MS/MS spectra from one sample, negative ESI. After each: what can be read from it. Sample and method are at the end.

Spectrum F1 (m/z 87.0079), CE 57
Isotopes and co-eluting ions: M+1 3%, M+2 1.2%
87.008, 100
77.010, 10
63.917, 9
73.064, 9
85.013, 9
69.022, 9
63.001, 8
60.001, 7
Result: Ion formula C3H3O3-; adduct and structure open. Possibly formed in the source. Retention 1.6 min.

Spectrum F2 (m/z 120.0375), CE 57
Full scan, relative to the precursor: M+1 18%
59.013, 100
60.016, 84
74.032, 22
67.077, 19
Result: Ion formula C4H7O4-; adduct and structure open. What was isolated is the M+1 isotope of that ion. Retention 1.6 min.

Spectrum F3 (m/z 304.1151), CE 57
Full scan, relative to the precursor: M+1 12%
61.987, 100
241.119, 20
197.128, 7 C10H17N2O2-
120.924, 7
273.101, 7
202.181, 6
Result: Tentative composition C11H18N3O7-. Likely class: Carboxylic acids and derivatives. Estimated probability 0.70. Retention 1.6 min.

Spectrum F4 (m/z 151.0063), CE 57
80.964, 100 HO3S- (C4H6O lost)
151.006, 6 C4H7O4S- precursor
79.956, 5
Result: Likely formula C4H8O4S ([M-H]-, ion C4H7O4S-). Estimated probability 0.87. Retention 1.6 min.
Ranked candidates for C4H8O4S [M-H]-: C=C(CO)CS(=O)(=O)O (in silico): 10%; 3-oxobutane-1-sulfonic acid, CC(=O)CCS(=O)(=O)O: 8%; none of these: 82%

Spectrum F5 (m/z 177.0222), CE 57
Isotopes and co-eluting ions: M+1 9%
92.995, 100
81.034, 83 C5H5O- (CH4O3S lost)
87.008, 57 C3H3O3- (C3H6OS lost)
177.022, 49 C6H9O4S- precursor
113.001, 34
72.992, 30 C2HO3-
115.039, 25 C5H7O3- (CH2OS lost)
103.021, 23 C4H7OS- (C2H2O3 lost)
59.013, 20 C2H3O2-
160.108, 17
73.011, 16 C3H5S-
67.065, 12
Result: Tentative composition C6H9O4S-. Estimated probability 0.57. Retention 1.6 min.

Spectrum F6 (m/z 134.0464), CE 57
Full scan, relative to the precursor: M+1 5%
134.046, 100 C5H4N5- precursor
107.035, 33 C4H3N4- (HCN lost)
92.024, 10 C4H2N3- (CH2N2 lost)
65.014, 3 C3HN2- (C2H3N3 lost)
68.024, 1
107.056, 1
Result: [M-H]- of C5H5N5; best candidate, uncertain: Adenine, Nc1nc[nH]c2ncnc1-2. This scan alone may not settle the call. Estimated probability 0.61. Retention 1.6 min.
Ranked candidates for C5H5N5 [M-H]-: Adenine, Nc1nc[nH]c2ncnc1-2: 61%; none of these: 39%

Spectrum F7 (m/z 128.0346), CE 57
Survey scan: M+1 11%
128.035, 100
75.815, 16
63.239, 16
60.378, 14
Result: Tentative composition C5H6NO3-. This scan alone may not settle the call. Retention 1.6 min.

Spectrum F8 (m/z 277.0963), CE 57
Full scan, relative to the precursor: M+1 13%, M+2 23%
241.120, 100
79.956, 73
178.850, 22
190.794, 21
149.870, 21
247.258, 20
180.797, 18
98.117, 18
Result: Tentative composition C11H18ClN2O4-. Another ion of the same compound would help confirm this. Some main peaks are unassigned, so the spectrum may be mixed. Retention 1.6 min.

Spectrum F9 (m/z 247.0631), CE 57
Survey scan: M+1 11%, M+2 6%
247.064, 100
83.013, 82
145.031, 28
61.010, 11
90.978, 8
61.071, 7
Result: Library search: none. Ranked ion formulas (unconfirmed): C10H15O5S- (score 0.39, explains 76%). Retention 1.6 min.

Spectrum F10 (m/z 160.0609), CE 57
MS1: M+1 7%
160.061, 100 C6H10NO4- precursor
88.040, 75 C3H6NO2- (C3H4O2 lost)
116.070, 30 C5H10NO2- (CO2 lost)
72.045, 18 C3H6NO- (C3H4O3 lost)
94.913, 12
Result: [M-H]- of C6H11NO4, probably 2-(2-hydroxypropanoylamino)propanoic acid, CC(O)C(=O)NC(C)C(=O)O. Likely class: Carboxylic acids and derivatives. Estimated probability 0.73. Retention 1.6 min.
Ranked candidates for C6H11NO4 [M-H]-: 2-(2-hydroxypropanoylamino)propanoic acid, CC(O)C(=O)NC(C)C(=O)O: 73%; none of these: 27%

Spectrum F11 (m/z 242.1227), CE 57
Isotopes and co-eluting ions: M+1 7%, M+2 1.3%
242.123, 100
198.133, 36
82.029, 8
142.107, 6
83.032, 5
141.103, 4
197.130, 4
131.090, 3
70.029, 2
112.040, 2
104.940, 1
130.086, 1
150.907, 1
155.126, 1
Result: Ion formula C11H17N2O4-; adduct and structure open. What was isolated is the M+1 isotope of that ion. Retention 1.6 min.

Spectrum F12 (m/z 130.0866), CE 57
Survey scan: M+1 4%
130.087, 100 C6H12NO2- precursor
88.039, 36 C3H6NO2- (C3H6 lost)
107.111, 9
58.445, 9
Result: Likely formula C6H13NO2 ([M-H]-, ion C6H12NO2-). This scan alone may not settle the call. Estimated probability 0.86. Retention 1.6 min.
Ranked candidates for C6H13NO2 [M-H]-: Isoleucine, CCC(C)C(N)C(=O)O: 27%; none of these: 73%

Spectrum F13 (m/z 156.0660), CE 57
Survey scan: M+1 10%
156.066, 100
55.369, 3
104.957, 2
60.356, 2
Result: Tentative composition C7H10NO3-. This scan alone may not settle the call. Retention 1.6 min.

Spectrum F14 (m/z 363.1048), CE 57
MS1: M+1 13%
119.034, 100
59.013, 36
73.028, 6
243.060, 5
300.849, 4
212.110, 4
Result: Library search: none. Ranked ion formulas (unconfirmed): C13H19N2O10- (score 0.55, explains 84%). The first would be C13H20N2O10 as [M-H]-. Under C13H19N2O10-: assigned ions: 243.060 C9H11N2O6-, 119.034 C4H7O4-, 73.028 C3H5O2-, 59.013 C2H3O2-. Retention 1.6 min.

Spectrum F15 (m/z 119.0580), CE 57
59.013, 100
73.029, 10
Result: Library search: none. No confident formula. The spectrum may be mixed. Retention 1.6 min.

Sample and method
Mass spectrometer: Thermo Q Exactive HF hybrid Orbitrap
Dose: 20 µM
Run type: medium control
Treatment: Tamoxifen
Medium: Brain Heart Infusion
Material: bacterial growth medium
Dataset: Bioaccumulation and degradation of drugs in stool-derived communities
